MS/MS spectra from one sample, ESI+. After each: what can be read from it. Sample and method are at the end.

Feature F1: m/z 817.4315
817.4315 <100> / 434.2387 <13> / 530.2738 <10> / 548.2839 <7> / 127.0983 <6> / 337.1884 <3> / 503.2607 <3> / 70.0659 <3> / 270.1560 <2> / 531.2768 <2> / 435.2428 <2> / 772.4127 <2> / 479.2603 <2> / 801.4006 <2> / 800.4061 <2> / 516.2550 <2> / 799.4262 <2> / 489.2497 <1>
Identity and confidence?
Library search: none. No formula scored well. Losses from the precursor: NH3 to 800.4061, H2O to 799.4262, CH3NO to 772.4127. Fragments with one fitting formula: 127.0983 C5H11N4+, 70.0659 C4H8N+. Eluted at 640 s.

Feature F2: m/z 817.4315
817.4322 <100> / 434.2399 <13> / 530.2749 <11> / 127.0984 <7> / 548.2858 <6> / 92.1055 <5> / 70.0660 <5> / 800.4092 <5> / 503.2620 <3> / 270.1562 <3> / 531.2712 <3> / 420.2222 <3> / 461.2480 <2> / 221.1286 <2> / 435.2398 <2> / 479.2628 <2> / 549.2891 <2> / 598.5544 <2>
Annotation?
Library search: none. No formula scored well. Losses from the precursor: NH3 to 800.4092. Fragments with one fitting formula: 127.0984 C5H11N4+, 70.0660 C4H8N+. Eluted at 640 s.

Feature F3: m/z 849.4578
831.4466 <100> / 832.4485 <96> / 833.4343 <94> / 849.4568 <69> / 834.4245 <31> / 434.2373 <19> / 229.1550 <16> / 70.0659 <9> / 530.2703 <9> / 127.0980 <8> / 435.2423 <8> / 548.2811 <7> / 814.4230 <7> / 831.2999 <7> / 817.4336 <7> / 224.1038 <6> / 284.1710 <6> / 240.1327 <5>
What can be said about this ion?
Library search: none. No formula scored well. Fragments with one fitting formula: 127.0980 C5H11N4+, 70.0659 C4H8N+. Eluted at 641 s.

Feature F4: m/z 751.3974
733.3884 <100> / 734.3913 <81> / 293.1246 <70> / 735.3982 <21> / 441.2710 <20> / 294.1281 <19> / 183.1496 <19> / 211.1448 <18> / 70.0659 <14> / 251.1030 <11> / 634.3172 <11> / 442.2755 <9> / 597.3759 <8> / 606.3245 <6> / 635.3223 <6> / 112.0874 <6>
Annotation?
Best ion formula, uncertain: C34H55N8O11+. Eluted at 641 s.
Peaks: m/z 70.0659 C4H8N+; m/z 112.0874 C5H10N3+; m/z 183.1496 C10H19N2O+; m/z 211.1448 C11H19N2O2+; m/z 251.1030 C12H15N2O4+; m/z 733.3884 C34H53N8O10+ (loss of H2O)

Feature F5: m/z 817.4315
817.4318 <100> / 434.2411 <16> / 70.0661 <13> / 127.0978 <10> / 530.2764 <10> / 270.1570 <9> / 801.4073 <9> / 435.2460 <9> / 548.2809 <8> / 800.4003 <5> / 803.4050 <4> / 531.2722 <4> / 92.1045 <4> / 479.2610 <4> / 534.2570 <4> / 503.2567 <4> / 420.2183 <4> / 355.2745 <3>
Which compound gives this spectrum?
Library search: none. No formula scored well. Fragments with one fitting formula: 127.0978 C5H11N4+, 70.0661 C4H8N+. Eluted at 641 s.

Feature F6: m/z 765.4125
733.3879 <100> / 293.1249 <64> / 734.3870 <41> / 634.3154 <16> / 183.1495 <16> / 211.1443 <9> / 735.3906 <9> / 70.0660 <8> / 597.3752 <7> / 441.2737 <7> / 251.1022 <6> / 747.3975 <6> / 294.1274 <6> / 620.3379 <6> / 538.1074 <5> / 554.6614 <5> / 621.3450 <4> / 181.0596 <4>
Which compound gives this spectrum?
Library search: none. No formula scored well. Losses from the precursor: CH4O to 733.3879. Fragments with one fitting formula: 70.0660 C4H8N+. Eluted at 641 s.

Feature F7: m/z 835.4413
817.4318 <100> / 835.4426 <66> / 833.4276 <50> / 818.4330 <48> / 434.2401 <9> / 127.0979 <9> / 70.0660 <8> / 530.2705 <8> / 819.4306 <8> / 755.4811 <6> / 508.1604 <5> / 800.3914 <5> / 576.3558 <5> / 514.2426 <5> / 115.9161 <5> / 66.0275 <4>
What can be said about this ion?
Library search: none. No formula scored well. Losses from the precursor: H2O to 817.4318. Fragments with one fitting formula: 127.0979 C5H11N4+, 70.0660 C4H8N+. Eluted at 642 s.

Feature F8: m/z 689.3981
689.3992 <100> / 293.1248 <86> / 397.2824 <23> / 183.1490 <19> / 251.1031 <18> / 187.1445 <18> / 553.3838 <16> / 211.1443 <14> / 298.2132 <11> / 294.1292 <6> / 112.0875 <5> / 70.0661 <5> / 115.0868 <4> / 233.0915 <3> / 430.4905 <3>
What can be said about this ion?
Best ion formula, uncertain: C33H53N8O8+. Eluted at 644 s.
Peaks: m/z 70.0661 C4H8N+; m/z 112.0875 C5H10N3+; m/z 115.0868 C5H11N2O+; m/z 183.1490 C10H19N2O+; m/z 187.1445 C9H19N2O2+; m/z 211.1443 C11H19N2O2+; m/z 251.1031 C12H15N2O4+; m/z 298.2132 C15H28N3O3+; m/z 553.3838 C26H49N8O5+; m/z 689.3992 C33H53N8O8+ precursor

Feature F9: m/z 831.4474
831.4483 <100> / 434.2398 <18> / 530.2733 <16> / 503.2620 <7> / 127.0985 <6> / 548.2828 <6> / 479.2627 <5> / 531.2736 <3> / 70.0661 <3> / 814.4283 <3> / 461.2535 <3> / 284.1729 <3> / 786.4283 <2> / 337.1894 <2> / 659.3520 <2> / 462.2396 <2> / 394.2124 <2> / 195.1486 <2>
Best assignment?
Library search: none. No formula scored well. Losses from the precursor: CH3NO to 786.4283. Fragments with one fitting formula: 127.0985 C5H11N4+, 70.0661 C4H8N+. Eluted at 645 s.

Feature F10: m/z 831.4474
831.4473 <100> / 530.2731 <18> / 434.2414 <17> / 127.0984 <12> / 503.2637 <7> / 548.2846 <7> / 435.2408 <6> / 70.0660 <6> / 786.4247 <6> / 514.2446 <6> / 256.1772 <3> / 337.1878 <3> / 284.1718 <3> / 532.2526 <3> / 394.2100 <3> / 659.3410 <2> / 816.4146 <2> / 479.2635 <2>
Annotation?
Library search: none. No formula scored well. Fragments with one fitting formula: 127.0984 C5H11N4+, 70.0660 C4H8N+. Eluted at 645 s.

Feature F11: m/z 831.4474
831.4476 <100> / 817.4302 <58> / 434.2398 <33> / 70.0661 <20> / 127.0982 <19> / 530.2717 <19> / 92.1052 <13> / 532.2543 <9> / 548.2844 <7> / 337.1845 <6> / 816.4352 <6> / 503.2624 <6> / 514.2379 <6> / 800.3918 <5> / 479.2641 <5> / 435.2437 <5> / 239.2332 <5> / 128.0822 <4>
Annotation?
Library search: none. No formula scored well. Fragments with one fitting formula: 128.0822 C5H10N3O+, 127.0982 C5H11N4+, 70.0661 C4H8N+. Eluted at 646 s.

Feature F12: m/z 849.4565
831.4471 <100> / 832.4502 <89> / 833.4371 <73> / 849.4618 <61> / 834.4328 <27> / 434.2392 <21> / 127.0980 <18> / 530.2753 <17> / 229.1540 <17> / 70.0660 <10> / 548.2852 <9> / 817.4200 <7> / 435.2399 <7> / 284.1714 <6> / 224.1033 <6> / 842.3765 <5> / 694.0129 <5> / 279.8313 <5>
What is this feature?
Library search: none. No formula scored well. Losses from the precursor: H2O to 831.4471. Fragments with one fitting formula: 127.0980 C5H11N4+, 70.0660 C4H8N+. Eluted at 646 s.

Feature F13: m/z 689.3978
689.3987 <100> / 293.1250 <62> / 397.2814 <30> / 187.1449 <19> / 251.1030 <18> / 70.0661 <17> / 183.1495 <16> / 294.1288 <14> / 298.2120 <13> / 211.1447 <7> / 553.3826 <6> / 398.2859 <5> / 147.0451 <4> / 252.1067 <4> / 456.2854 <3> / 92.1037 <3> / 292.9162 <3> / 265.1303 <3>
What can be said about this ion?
Best ion formula, uncertain: C33H53N8O8+. Eluted at 646 s.
Peaks: m/z 70.0661 C4H8N+; m/z 147.0451 C9H7O2+; m/z 183.1495 C10H19N2O+; m/z 187.1449 C9H19N2O2+; m/z 211.1447 C11H19N2O2+; m/z 251.1030 C12H15N2O4+; m/z 298.2120 C13H26N6O2+•; m/z 553.3826 C26H49N8O5+; m/z 689.3987 C33H53N8O8+ precursor

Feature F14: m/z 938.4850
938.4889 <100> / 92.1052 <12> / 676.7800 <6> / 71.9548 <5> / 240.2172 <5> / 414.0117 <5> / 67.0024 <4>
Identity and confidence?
Best ion formula, uncertain: C46H65N11NaO9+. Another ion of the same compound would help confirm this. Eluted at 646 s.

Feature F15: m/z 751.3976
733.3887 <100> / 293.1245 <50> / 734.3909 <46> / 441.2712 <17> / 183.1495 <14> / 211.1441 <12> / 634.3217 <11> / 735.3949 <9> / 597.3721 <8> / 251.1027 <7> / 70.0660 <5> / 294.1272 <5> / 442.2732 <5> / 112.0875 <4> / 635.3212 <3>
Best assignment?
Best ion formula, uncertain: C34H55N8O11+. Eluted at 647 s.
Peaks: m/z 70.0660 C4H8N+; m/z 183.1495 C10H19N2O+; m/z 211.1441 C11H19N2O2+; m/z 251.1027 C12H15N2O4+; m/z 634.3217 C29H44N7O9+; m/z 733.3887 C34H53N8O10+ (loss of H2O)

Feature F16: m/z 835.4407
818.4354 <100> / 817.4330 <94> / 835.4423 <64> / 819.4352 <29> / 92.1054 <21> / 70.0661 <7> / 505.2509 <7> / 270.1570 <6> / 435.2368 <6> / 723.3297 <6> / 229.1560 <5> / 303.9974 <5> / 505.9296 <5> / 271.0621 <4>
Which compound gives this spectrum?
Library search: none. No formula scored well. Losses from the precursor: H2O to 817.4330. Fragments with one fitting formula: 70.0661 C4H8N+. Eluted at 647 s.

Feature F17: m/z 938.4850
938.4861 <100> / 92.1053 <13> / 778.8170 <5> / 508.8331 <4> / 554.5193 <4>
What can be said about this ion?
Best ion formula, uncertain: C46H65N11NaO9+. Another ion of the same compound would help confirm this. Eluted at 648 s.

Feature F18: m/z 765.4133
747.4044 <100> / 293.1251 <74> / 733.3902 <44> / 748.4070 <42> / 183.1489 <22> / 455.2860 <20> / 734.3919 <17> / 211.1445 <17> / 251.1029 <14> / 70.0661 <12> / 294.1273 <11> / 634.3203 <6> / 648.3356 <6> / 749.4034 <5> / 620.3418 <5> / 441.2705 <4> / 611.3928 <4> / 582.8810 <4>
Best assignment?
Best ion formula, uncertain: C35H57N8O11+. Another ion of the same compound would help confirm this. Eluted at 649 s.
Peaks: m/z 70.0661 C4H8N+; m/z 211.1445 C11H19N2O2+; m/z 251.1029 C12H15N2O4+; m/z 620.3418 C29H46N7O8+; m/z 634.3203 C29H44N7O9+; m/z 648.3356 C30H46N7O9+; m/z 733.3902 C34H53N8O10+ (loss of CH4O); m/z 747.4044 C35H55N8O10+ (loss of H2O)

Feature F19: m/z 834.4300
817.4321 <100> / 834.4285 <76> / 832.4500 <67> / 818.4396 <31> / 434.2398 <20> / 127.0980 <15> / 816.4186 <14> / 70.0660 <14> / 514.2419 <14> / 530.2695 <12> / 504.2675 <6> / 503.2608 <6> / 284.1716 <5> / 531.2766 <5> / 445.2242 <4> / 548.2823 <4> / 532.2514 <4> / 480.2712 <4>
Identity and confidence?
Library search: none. No formula scored well. Fragments with one fitting formula: 127.0980 C5H11N4+, 70.0660 C4H8N+. Eluted at 649 s.

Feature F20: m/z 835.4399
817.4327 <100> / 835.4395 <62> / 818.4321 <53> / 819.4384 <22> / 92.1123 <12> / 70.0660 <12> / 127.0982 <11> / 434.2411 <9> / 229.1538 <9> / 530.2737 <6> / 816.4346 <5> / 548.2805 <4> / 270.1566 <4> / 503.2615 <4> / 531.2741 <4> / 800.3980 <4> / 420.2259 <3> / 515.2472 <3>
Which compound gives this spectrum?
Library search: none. No formula scored well. Losses from the precursor: H2O to 817.4327. Fragments with one fitting formula: 127.0982 C5H11N4+, 70.0660 C4H8N+. Eluted at 650 s.

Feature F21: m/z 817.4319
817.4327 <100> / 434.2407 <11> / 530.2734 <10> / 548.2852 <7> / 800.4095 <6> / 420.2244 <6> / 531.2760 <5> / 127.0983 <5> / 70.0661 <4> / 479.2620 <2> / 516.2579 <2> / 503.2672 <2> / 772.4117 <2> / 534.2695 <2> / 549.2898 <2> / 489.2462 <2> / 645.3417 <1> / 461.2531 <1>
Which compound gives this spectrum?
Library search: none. No formula scored well. Losses from the precursor: NH3 to 800.4095, CH3NO to 772.4117. Fragments with one fitting formula: 127.0983 C5H11N4+, 70.0661 C4H8N+. Eluted at 651 s.

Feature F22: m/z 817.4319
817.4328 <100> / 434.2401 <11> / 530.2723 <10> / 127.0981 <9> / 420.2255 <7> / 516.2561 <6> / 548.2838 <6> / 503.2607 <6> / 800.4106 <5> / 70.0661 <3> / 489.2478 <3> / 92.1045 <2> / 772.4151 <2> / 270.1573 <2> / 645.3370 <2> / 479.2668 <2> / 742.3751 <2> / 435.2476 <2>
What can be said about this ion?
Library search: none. No formula scored well. Losses from the precursor: NH3 to 800.4106, CH3NO to 772.4151. Fragments with one fitting formula: 127.0981 C5H11N4+, 70.0661 C4H8N+. Eluted at 651 s.

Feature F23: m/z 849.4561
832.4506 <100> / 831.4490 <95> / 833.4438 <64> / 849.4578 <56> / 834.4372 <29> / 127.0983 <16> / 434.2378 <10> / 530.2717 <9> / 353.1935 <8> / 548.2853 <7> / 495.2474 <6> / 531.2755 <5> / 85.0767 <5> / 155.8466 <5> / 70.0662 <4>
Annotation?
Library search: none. No formula scored well. Losses from the precursor: H2O to 831.4490. Fragments with one fitting formula: 127.0983 C5H11N4+, 85.0767 C4H9N2+. Eluted at 651 s.

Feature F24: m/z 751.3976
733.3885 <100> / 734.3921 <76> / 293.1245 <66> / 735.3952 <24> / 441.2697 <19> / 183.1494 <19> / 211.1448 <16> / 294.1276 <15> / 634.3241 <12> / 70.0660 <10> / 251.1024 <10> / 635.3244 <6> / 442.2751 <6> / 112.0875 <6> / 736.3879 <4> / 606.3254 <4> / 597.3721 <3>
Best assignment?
Best ion formula, uncertain: C34H55N8O11+. Eluted at 652 s.
Peaks: m/z 70.0660 C4H8N+; m/z 112.0875 C5H10N3+; m/z 183.1494 C10H19N2O+; m/z 211.1448 C11H19N2O2+; m/z 733.3885 C34H53N8O10+ (loss of H2O)

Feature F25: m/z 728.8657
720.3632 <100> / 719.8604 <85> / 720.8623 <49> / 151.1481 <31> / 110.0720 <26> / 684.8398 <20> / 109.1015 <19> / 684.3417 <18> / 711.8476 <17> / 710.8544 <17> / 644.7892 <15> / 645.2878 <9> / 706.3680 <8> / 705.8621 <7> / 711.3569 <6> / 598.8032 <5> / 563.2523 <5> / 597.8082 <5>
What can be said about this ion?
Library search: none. No formula scored well. Fragments with one fitting formula: 151.1481 C11H19+, 109.1015 C8H13+. Eluted at 652 s.

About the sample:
Species: Theonella swinhoei
Mass spectrometer: Q Exactive
Study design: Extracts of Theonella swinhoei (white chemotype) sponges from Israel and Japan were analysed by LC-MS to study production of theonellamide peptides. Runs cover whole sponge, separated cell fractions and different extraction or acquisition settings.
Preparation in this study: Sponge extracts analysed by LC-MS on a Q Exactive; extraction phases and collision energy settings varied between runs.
Study: Theonella swinhoei (white chemotype)
MassIVE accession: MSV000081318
